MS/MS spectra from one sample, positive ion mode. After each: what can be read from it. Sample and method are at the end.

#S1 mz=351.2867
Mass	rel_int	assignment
85.1030	71	C6H13+
91.0539	61	C7H7+
105.0676	62
107.0534	84
109.1012	93	C8H13+
151.0690	67
161.1342	213	C12H17+
164.1142	76
175.1448	85
179.1433	739	C12H19O+
181.1200	65
183.1427	70
196.1263	63
231.2063	77
241.1545	79
277.1118	96
277.2173	999	C18H29O2+
278.2171	219
279.2292	67	C18H31O2+
349.2286	94
349.2708	502
351.2917	440	precursor
-> Tentative composition C22H39O3+. This scan alone may not settle the call. Estimated probability 0.90. RT = 466 s

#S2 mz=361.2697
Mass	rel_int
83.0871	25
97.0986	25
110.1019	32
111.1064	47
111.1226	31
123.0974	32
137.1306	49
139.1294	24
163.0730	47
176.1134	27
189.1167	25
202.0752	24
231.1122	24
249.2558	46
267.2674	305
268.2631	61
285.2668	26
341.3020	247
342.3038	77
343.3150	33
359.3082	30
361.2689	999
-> Tentative composition C21H38NaO3+. This ion alone may not settle the call. RT = 468 s

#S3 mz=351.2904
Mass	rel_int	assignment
97.0934	51
109.1057	70
128.0633	43
133.1033	58
163.1065	67
165.1278	59	C11H17O+
173.1221	40
179.1489	60
186.1416	41
190.1234	40
207.1765	50	C14H23O+
219.1453	40
241.2024	39
245.1684	140
253.2148	42	C16H29O2+
261.2232	49	C18H29O+
275.1833	57
277.2140	999	C18H29O2+
278.2166	127
317.1937	46
333.2790	45	C22H37O2+
349.2698	243
-> Tentative composition C22H39O3+. Estimated probability 0.57. RT = 469 s

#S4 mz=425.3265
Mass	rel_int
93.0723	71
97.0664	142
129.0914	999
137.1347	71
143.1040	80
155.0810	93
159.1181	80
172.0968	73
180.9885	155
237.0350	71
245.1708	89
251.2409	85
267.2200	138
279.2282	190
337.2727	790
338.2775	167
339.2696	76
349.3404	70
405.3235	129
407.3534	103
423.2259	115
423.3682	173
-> Neutral losses: HF to 405.3235. Small ions: 97.0664 C6H9O+. RT = 469 s

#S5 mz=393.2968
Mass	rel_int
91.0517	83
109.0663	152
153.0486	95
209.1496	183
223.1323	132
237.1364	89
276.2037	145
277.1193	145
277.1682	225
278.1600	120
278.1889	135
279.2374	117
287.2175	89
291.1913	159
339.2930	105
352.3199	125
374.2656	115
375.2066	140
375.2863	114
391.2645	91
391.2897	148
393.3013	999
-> Tentative composition C24H41O4+. This scan alone may not settle the call. RT = 473 s

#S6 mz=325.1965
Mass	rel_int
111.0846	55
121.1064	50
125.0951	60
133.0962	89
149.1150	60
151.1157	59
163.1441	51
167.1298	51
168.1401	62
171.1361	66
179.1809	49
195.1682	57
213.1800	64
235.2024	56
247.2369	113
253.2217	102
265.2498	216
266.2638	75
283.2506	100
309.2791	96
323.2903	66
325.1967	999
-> Neutral losses: C6H10O5 to 163.1441. Small ions: 168.1401 C10H18NO+. RT = 475 s

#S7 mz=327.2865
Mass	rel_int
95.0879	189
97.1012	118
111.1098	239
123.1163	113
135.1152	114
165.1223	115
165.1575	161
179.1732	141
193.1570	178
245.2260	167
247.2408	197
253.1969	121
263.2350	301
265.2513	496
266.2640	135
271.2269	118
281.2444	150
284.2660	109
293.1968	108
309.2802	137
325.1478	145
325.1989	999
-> Tentative composition C20H39O3+. The call may need more than this one scan. Some main peaks are unassigned, so the spectrum may be mixed. RT = 475 s

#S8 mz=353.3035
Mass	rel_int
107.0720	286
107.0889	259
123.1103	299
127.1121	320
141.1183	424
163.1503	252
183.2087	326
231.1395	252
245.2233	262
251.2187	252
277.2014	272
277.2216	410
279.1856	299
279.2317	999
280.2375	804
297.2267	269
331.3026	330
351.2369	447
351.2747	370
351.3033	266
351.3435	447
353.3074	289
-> Tentative composition C22H41O3+. This scan alone may not settle the call. Some main peaks are unassigned, so the spectrum may be mixed. RT = 477 s

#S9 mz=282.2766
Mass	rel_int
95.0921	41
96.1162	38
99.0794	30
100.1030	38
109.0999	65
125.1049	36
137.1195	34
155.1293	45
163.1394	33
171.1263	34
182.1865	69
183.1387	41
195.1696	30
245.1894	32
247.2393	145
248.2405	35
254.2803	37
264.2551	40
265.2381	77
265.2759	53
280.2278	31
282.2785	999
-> Tentative composition C18H36NO+. This scan alone may not settle the call. RT = 478 s

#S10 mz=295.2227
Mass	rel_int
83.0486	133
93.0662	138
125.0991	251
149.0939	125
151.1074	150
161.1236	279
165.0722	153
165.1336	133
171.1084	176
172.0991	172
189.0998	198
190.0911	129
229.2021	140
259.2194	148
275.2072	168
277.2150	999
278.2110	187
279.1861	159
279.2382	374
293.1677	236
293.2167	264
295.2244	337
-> Tentative composition C18H31O3+. This scan alone may not settle the call. Some main peaks are unassigned, so the spectrum may be mixed. RT = 478 s

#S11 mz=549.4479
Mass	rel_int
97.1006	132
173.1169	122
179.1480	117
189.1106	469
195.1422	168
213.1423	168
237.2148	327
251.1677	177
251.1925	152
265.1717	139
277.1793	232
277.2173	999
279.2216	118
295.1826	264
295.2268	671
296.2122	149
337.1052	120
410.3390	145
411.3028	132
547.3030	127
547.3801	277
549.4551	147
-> Small ions: 97.1006 C7H13+. RT = 478 s

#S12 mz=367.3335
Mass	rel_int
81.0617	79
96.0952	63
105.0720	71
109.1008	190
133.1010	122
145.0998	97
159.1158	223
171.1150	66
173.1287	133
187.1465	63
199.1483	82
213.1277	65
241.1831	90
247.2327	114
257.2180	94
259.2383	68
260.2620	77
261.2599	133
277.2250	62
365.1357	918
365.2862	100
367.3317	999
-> Tentative composition C27H43+. This scan alone may not settle the call. RT = 480 s

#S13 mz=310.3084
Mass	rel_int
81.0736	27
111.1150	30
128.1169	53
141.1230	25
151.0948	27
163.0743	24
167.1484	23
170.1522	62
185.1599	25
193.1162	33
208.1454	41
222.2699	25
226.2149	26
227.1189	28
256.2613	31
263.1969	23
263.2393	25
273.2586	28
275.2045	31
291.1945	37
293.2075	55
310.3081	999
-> Tentative composition C20H40NO+. This scan alone may not settle the call. RT = 482 s

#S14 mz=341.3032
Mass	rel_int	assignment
93.0740	62
95.0888	65
97.0680	62
109.0998	58	C8H13+
121.1013	226	C9H13+
135.1083	102
163.0740	489
165.1633	95	C12H21+
245.2216	81
247.2414	482	C18H31+
248.2344	114
258.2382	57
263.2391	119	C18H31O+
265.2543	999	C18H33O+
266.2529	141
283.2509	124
293.0472	61
299.2592	86	C18H35O3+
322.3068	70
323.2908	305
339.3221	90
341.3042	401	precursor
-> Tentatively the lipid FA 18:1 ester of propylene glycol (C21H40O3, [M+H]+). Estimated probability 0.57. RT = 482 s

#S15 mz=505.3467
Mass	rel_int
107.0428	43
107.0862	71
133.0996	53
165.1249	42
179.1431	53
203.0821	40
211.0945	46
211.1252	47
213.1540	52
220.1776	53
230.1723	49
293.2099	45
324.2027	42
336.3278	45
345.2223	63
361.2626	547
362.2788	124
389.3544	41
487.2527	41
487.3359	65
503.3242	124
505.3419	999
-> Neutral losses: H2O to 487.3359. Small ions: 107.0862 C8H11+. RT = 482 s

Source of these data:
Source: Homo sapiens
MS platform: maXis
Sample metadata: extract: 80% methanol; treatment: decomposition of donor body outdoors; method: reverse phase C18, positive ESI, maXis II; material: skin swab; clinical group: deceased
Title: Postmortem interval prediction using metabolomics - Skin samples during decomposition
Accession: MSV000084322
